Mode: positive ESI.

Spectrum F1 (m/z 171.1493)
89.0714(100.0) "C3H9N2O+ loss of C6H10"
72.0450(93.7) "C3H6NO+ loss of C6H13N"
171.1493(89.9) "precursor"
83.0861(32.1) "C6H11+ loss of C3H8N2O"
55.0549(24.4) "C4H7+ loss of C5H12N2O"
100.1125(15.6) "C6H14N+ loss of C3H5NO"
97.1013(6.5) "C7H13+ loss of C2H6N2O"
107.0856(2.6)
93.0530(2.0)
Assignment: C9H19N2O+; most likely C9H18N2O as [M+H]+. No structure assigned. Retention time: 168 s.
Possible structures for C9H18N2O [M+H]+ (probability): 3-Cyclohexyl-1,1-dimethylurea, CN(C)C(=O)NC1CCCCC1: 0.28 | something else: 0.72

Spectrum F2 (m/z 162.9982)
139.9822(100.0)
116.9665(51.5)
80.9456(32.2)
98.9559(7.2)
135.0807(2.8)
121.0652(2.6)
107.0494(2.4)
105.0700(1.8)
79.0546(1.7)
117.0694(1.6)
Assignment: Likely inorganic or metal-containing ion. Retention time: 169 s.

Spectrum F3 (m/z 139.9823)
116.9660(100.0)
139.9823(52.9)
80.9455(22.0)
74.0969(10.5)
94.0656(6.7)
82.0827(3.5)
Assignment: Likely inorganic or metal-containing ion. Retention time: 170 s.

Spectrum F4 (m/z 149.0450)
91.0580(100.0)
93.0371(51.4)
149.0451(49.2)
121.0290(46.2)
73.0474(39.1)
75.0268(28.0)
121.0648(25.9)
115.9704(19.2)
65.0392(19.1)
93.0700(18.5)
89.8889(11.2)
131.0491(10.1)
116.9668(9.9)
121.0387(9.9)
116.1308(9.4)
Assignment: No annotation. Retention time: 170 s.

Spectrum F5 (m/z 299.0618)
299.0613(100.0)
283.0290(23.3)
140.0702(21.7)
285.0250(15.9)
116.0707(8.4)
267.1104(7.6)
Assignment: Best ion formula, uncertain: C12H16N2O3PS+. This scan alone may not settle the call. Retention time: 170 s.

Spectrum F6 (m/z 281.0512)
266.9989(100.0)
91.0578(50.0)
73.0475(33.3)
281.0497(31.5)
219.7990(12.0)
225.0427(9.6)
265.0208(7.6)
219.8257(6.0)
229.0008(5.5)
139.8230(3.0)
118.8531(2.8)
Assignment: Likely siloxane background ion. Retention time: 171 s.

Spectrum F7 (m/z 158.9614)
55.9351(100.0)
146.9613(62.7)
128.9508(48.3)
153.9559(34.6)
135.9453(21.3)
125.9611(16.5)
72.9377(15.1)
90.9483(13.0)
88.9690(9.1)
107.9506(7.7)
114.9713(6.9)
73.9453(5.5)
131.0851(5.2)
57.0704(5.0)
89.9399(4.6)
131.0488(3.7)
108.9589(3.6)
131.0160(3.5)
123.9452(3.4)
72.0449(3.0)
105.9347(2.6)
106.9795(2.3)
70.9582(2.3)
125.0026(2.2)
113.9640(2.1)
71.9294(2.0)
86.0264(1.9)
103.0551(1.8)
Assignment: Likely inorganic or metal-containing ion. Retention time: 171 s.

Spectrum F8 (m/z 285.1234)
267.1129(100.0) "C16H15N2O2+ loss of H2O"
223.0871(35.1) "C14H11N2O+ loss of C2H6O2"
249.1012(13.2)
270.9747(6.8)
211.0864(6.1) "C13H11N2O+ loss of C3H6O2"
185.0696(5.3)
Assignment: Tentatively Fusarindole D, O=C(CCC(O)CO)c1nccc2c1[nH]c1ccccc12 or a related isomer (C16H16N2O3, [M+H]+). Retention time: 171 s.
Possible structures for C16H16N2O3 [M+H]+ (probability): Fusarindole D, O=C(CCC(O)CO)c1nccc2c1[nH]c1ccccc12: 0.31 | Fusarindole E, O=C(c1nccc2c1[nH]c1ccccc12)C(O)CCCO: 0.08 | CC(O)C(O)CC(=O)c1nccc2c1[nH]c1ccccc12 (in silico): 0.03 | something else: 0.58

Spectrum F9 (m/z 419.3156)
149.0233(100.0) "C8H5O3+"
71.0861(98.9) "C5H11+"
57.0705(54.5) "C4H9+"
85.1018(49.2) "C6H13+"
287.0808(4.1)
87.9207(3.6)
300.9367(3.5)
Assignment: C26H43O4+; most likely C26H42O4 as [M+H]+. No structure assigned. Retention time: 172 s.
Possible structures for C26H42O4 [M+H]+ (probability): Diisononyl phthalate, CC(C)CCCCCCOC(=O)c1ccccc1C(=O)OCCCCCCC(C)C: 0.30 | Bis(3,5,5-trimethylhexyl) phthalate, CC(CCOC(=O)c1ccccc1C(=O)OCCC(C)CC(C)(C)C)CC(C)(C)C: 0.05 | bis(2,4-dimethylheptyl) benzene-1,2-dicarboxylate, CCCC(C)CC(C)COC(=O)c1ccccc1C(=O)OCC(C)CC(C)CCC: 0.03 | something else: 0.62

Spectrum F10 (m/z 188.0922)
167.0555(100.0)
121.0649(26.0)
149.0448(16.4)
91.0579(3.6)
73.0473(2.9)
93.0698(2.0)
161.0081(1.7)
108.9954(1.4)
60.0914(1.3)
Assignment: Likely siloxane background ion. Retention time: 173 s.

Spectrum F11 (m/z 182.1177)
108.0448(100.0) "C6H6NO+ loss of C4H10O"
182.1178(74.0) "precursor"
126.0552(73.6) "C6H8NO2+ loss of C4H8"
139.9822(62.5)
116.9666(45.9)
57.0707(26.4) "C4H9+ loss of C6H7NO2"
164.0699(13.0)
156.9973(9.0)
155.9739(7.7)
98.0966(7.6) "C6H12N+ loss of C4H4O2"
164.1064(7.2) "C10H14NO+ loss of H2O"
136.1115(6.8) "C9H14N+ loss of CH2O2"
80.0497(6.6) "C5H6N+ loss of C5H10O2"
146.0963(5.9) "C10H12N+ loss of 2 H2O"
136.0759(5.3) "C8H10NO+ loss of C2H6O"
105.9810(3.9)
98.0590(3.8)
Assignment: C10H16NO2+; most likely C10H15NO2 as [M+H]+. No structure assigned. Retention time: 173 s.
Possible structures for C10H15NO2 [M+H]+ (probability): Phlebopine A, CC(C)Cn1c(C=O)ccc1CO: 0.14 | CC(C)(C)n1c(C=O)ccc1CO (in silico): 0.03 | something else: 0.83

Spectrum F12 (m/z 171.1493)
89.0715(100.0) "C3H9N2O+ loss of C6H10"
72.0450(88.7) "C3H6NO+ loss of C6H13N"
171.1493(82.8) "precursor"
83.0860(26.1) "C6H11+ loss of C3H8N2O"
100.1127(13.2) "C6H14N+ loss of C3H5NO"
55.0549(13.0) "C4H7+ loss of C5H12N2O"
143.0861(2.3)
128.0624(2.0)
Assignment: C9H19N2O+; most likely C9H18N2O as [M+H]+. No structure assigned. Retention time: 174 s.
Possible structures for C9H18N2O [M+H]+ (probability): 3-Cyclohexyl-1,1-dimethylurea, CN(C)C(=O)NC1CCCCC1: 0.28 | something else: 0.72

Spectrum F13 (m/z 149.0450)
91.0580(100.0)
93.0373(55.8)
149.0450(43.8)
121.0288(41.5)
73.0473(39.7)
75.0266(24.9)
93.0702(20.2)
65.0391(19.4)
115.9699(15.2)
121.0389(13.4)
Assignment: Unknown. Retention time: 176 s.

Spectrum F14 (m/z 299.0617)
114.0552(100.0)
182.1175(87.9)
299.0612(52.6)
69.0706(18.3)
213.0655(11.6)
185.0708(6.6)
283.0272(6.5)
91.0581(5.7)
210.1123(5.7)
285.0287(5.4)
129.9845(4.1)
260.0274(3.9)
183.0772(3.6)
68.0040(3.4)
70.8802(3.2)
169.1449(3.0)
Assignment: Best ion formula, uncertain: C12H16N2O3PS+. This scan alone may not settle the call. Retention time: 176 s.

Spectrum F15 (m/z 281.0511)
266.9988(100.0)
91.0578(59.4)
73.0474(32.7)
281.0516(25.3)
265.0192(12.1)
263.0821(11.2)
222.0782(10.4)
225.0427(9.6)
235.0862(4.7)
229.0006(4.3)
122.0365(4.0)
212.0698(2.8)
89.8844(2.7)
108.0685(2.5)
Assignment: Likely siloxane background ion. Retention time: 176 s.

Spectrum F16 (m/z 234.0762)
234.0758(100.0) "precursor"
206.0807(10.4) "C11H12NO3+ loss of CO"
136.0754(3.2) "C8H10NO+ loss of C4H2O3"
108.0803(3.2)
88.0221(3.1)
216.0656(3.0) "C12H10NO3+ loss of H2O"
69.9961(2.7)
61.0887(2.6)
101.0696(2.5)
Assignment: Best ion formula, uncertain: C12H12NO4+. Retention time: 177 s.
Possible structures for C12H11NO4 [M+H]+ (probability): 1-(2,4-dimethoxyphenyl)pyrrole-2,5-dione, COc1ccc(N2C(=O)C=CC2=O)c(OC)c1: 0.12 | COc1ccc(C=C2C(=O)ON=C2C)cc1O: 0.03 | something else: 0.85

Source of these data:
Listed for the study as a whole: Botrytis cinerea, Bacillus subtilis
Mass spectrometer: Q Exactive HF
Study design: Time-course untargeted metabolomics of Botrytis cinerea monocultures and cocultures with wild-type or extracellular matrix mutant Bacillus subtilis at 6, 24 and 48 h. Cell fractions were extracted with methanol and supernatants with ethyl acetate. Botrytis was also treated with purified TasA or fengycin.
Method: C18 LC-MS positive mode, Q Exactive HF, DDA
Data set: Botrytis-Bacillus - Interaction
MassIVE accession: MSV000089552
